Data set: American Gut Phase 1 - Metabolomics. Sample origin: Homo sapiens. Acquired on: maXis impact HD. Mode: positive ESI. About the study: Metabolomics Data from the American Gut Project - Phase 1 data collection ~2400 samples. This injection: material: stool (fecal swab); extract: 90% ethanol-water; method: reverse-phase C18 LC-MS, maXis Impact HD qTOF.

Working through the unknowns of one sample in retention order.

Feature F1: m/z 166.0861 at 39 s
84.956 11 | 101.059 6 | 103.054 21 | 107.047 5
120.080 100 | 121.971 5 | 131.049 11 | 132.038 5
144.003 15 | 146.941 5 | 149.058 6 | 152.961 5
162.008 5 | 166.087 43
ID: Ion formula C9H12NO2+; adduct and structure open. A better scan would help confirm this.
Annotated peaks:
m/z 101.059 C5H9O2+
m/z 103.054 C8H7+
m/z 120.080 C8H10N+
m/z 131.049 C9H7O+
m/z 149.058 C9H9O2+
m/z 166.087 C9H12NO2+ precursor
Possible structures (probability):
Cinnamic acid, O=C(O)C=Cc1ccccc1 as [M+NH4]+, p=0.30
Phenylalanine, NC(Cc1ccccc1)C(=O)O as [M+H]+, p=0.11
none of these, p=0.59

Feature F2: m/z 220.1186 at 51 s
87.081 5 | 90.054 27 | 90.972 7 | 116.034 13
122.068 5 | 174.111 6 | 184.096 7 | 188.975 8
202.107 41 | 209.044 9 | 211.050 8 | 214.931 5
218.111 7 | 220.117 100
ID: Tentatively pantothenic acid, CC(C)(CO)C(O)C(=O)NCCC(=O)O or a related isomer (C9H17NO5, [M+H]+).
Annotated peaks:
m/z 90.054 C3H8NO2+
m/z 116.034 C4H6NO3+
m/z 174.111 C8H16NO3+
m/z 184.096 C9H14NO3+
m/z 202.107 C9H16NO4+
m/z 220.117 C9H18NO5+ precursor
Possible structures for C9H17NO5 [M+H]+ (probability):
pantothenic acid, CC(C)(CO)C(O)C(=O)NCCC(=O)O, p=0.39
3-(2-carboxyethylamino)-3-hydroxy-2,2-dimethylbutanoic acid, CC(O)(NCCC(=O)O)C(C)(C)C(=O)O, p=0.04
none of these, p=0.57

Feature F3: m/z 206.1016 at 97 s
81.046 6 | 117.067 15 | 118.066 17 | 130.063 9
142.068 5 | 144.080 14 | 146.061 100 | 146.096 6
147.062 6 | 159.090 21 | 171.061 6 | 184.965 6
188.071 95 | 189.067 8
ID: No formula scored well. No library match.

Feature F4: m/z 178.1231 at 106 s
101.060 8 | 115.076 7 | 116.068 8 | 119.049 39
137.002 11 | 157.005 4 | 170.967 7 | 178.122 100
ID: Best ion formula, uncertain: C11H16NO+.

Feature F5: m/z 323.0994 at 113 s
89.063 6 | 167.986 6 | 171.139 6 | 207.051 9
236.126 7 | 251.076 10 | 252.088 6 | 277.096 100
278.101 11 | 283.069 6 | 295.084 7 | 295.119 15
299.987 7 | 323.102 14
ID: Best ion formula, uncertain: C11H20N2O7P+.
Annotated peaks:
m/z 277.096 C10H18N2O5P+
m/z 283.069 C8H16N2O7P+
m/z 323.102 C11H20N2O7P+ precursor
Possible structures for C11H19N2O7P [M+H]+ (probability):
CC(C)(C)c1onc(OCP(=O)(O)O)c1CC(N)C(=O)O, p=0.38
none of these, p=0.62

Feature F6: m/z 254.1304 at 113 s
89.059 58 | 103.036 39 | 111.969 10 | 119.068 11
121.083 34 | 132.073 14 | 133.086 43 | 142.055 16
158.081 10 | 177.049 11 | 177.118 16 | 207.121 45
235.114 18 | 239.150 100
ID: No formula scored well. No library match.

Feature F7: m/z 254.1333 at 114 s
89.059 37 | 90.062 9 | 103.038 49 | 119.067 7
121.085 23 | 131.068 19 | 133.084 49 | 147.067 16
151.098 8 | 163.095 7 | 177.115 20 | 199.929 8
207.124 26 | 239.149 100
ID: Small ions: 121.085 C5H13O3+, 89.059 C4H9O2+. Possible markers: 89.059 (polyethylene glycol unit). No formula scored well. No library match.

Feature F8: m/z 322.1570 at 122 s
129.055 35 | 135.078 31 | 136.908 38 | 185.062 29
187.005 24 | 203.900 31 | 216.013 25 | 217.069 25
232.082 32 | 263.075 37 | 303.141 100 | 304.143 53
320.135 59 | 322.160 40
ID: Best ion formula, uncertain: C19H20N3O2+. A better scan would help confirm this.

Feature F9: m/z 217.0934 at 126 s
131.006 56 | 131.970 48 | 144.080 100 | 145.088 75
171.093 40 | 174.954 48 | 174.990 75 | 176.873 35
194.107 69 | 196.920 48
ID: Best ion formula, uncertain: C10H14N2NaO2+. A better scan would help confirm this.

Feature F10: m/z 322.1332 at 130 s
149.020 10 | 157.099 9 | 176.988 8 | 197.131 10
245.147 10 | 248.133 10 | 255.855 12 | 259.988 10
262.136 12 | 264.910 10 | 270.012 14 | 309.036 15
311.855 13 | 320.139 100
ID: Losses from the precursor: C2H2O3 to 248.133. No formula scored well. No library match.

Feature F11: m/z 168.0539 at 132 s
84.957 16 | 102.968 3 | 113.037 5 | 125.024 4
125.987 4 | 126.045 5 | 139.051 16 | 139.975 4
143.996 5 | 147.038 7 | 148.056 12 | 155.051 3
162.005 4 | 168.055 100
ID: Small ions: 125.024 C6H5O3+. No formula scored well. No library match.

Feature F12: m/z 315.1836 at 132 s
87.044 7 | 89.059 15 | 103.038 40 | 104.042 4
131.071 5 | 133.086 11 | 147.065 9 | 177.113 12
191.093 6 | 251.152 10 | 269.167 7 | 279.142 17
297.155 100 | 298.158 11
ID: Reads as magnesium adduct ion (MgC15H31O3S+).

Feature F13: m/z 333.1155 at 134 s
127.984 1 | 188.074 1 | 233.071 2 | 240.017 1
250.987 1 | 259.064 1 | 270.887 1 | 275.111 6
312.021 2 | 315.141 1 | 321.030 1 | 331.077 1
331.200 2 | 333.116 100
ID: Best ion formula, uncertain: C12H22NaO9+. A better scan would help confirm this.

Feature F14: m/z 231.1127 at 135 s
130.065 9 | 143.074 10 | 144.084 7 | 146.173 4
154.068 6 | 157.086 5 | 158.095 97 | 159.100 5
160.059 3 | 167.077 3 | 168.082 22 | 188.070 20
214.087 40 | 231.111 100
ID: [M+H]+ of C13H14N2O2, probably Tetrahydroharman-3-carboxylic acid, CC1NC(C(=O)O)Cc2c1[nH]c1ccccc21. Likely class: Harmala alkaloids. A better scan would help confirm this.
Annotated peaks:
m/z 130.065 C9H8N+ indolylmethyl (quinolinium)
m/z 158.095 C11H12N+
m/z 188.070 C11H10NO2+
m/z 214.087 C13H12NO2+
m/z 231.111 C13H15N2O2+ precursor
Possible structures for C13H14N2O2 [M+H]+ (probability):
Tetrahydroharman-3-carboxylic acid, CC1NC(C(=O)O)Cc2c1[nH]c1ccccc21, p=0.77
none of these, p=0.23

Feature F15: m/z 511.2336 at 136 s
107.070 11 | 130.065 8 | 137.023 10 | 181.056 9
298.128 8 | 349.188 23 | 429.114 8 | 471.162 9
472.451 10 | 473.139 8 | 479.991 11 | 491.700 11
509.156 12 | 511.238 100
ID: Small ions: 130.065 C9H8N+, 107.070 C4H11O3+. Possible markers: 130.065 (indole methylene). No formula scored well. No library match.

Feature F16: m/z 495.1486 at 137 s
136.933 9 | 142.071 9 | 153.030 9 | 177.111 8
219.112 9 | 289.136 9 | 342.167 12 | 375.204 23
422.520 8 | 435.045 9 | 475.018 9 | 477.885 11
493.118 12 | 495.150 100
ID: No formula scored well. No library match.

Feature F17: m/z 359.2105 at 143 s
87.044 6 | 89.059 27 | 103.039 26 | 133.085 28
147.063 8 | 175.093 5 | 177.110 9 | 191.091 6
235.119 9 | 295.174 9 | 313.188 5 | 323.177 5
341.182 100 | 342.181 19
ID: Reads as magnesium adduct ion (MgC17H35O4S+).

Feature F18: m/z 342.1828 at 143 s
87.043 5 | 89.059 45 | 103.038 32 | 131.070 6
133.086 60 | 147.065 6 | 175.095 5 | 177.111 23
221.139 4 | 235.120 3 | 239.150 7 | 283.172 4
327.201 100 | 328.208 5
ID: Reads as magnesium adduct ion (MgC18H28N3S+).

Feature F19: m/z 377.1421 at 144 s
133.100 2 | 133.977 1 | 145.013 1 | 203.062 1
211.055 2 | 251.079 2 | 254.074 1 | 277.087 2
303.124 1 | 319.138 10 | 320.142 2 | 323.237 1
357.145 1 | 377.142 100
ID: Best ion formula, uncertain: C14H26NaO10+. A better scan would help confirm this.

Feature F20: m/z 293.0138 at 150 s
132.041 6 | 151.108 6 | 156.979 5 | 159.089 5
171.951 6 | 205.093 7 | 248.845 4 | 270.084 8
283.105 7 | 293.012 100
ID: Best ion formula, uncertain: C9H10N4NaO2S2+. A better scan would help confirm this.

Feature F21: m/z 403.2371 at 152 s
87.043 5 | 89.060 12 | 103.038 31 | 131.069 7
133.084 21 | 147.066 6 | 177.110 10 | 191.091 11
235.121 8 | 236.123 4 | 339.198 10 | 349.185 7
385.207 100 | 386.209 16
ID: Reads as magnesium adduct ion (MgC14H36N4O6Na+).

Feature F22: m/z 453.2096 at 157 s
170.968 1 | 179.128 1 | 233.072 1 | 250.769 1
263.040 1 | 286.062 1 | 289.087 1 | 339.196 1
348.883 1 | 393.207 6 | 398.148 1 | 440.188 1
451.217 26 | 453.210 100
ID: Best ion formula, uncertain: C18H38KO10+. This ion alone may not settle the call.

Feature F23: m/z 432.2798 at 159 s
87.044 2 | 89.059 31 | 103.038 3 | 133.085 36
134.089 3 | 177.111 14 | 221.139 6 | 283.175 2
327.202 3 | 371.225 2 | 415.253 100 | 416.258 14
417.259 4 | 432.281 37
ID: [M+NH4]+ of C18H38O10, probably Nonaethylene glycol, OCCOCCOCCOCCOCCOCCOCCOCCOCCO. Likely class: Organooxygen compounds.
Annotated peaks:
m/z 89.059 C4H9O2+ (piece *CCOCCO)
m/z 133.085 C6H13O3+ (piece *CCOCCOCCO)
m/z 177.111 C8H17O4+ (piece *CCOCCOCCOCCO)
m/z 221.139 C10H21O5+ (piece *CCOCCOCCOCCOCCO)
m/z 415.253 C18H39O10+
m/z 432.281 C18H42NO10+ precursor
Possible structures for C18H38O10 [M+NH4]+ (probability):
Nonaethylene glycol, OCCOCCOCCOCCOCCOCCOCCOCCOCCO, p=0.87
none of these, p=0.13

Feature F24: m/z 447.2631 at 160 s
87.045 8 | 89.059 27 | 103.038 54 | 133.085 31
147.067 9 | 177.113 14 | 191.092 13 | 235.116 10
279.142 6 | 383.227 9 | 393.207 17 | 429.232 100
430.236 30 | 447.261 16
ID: Small ions: 103.038 C4H7O3+, 89.059 C4H9O2+, 87.045 C4H7O2+. Possible markers: 89.059 (polyethylene glycol unit). No formula scored well. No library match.

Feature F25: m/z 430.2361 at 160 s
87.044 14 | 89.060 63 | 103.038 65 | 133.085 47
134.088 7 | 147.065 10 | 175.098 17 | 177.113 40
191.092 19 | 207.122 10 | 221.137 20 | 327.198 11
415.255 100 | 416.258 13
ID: Small ions: 103.038 C4H7O3+, 89.060 C4H9O2+, 87.044 C4H7O2+. Possible markers: 89.060 (polyethylene glycol unit). No formula scored well. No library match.

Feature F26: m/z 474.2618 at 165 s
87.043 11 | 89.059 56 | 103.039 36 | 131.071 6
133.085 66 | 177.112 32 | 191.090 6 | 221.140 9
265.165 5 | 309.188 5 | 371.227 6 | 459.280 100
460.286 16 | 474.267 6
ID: Small ions: 103.039 C4H7O3+, 89.059 C4H9O2+, 87.043 C4H7O2+. Possible markers: 89.059 (polyethylene glycol unit). No formula scored well. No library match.

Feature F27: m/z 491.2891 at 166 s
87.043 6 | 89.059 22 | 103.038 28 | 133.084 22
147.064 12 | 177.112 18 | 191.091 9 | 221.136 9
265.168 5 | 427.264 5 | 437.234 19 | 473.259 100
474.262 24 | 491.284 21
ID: Best ion formula, uncertain: C28H44O5P+. This spectrum alone may not be enough to confirm it.

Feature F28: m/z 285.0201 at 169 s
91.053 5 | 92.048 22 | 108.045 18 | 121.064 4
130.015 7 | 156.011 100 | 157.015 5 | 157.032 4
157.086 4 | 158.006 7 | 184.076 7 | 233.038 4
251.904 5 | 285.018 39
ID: [M+H]+ of C10H9ClN4O2S, probably Sulfachloropyridazine, Nc1ccc(S(=O)(=O)Nc2ccc(Cl)nn2)cc1. Likely class: Benzene and substituted derivatives.
Annotated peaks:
m/z 91.053 C7H7+
m/z 92.048 C6H6N+ (piece *c1ccc(N)cc1)
m/z 108.045 C6H6NO+
m/z 121.064 C8H9O+
m/z 156.011 C6H6NO2S+ (piece *S(=O)(=O)c1ccc(N)cc1)
m/z 157.032 C7H9O2S+
m/z 285.018 C10H10ClN4O2S+ precursor
Possible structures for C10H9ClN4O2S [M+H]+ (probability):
Sulfachloropyridazine, Nc1ccc(S(=O)(=O)Nc2ccc(Cl)nn2)cc1, p=0.86
Sulfaclozine, Nc1ccc(S(=O)(=O)Nc2cncc(Cl)n2)cc1, p=0.04
none of these, p=0.10

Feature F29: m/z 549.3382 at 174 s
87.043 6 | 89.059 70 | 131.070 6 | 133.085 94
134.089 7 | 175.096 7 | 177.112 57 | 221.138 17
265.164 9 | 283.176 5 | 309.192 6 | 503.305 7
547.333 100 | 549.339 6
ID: Small ions: 89.059 C4H9O2+, 87.043 C4H7O2+. Possible markers: 89.059 (polyethylene glycol unit). No formula scored well. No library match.
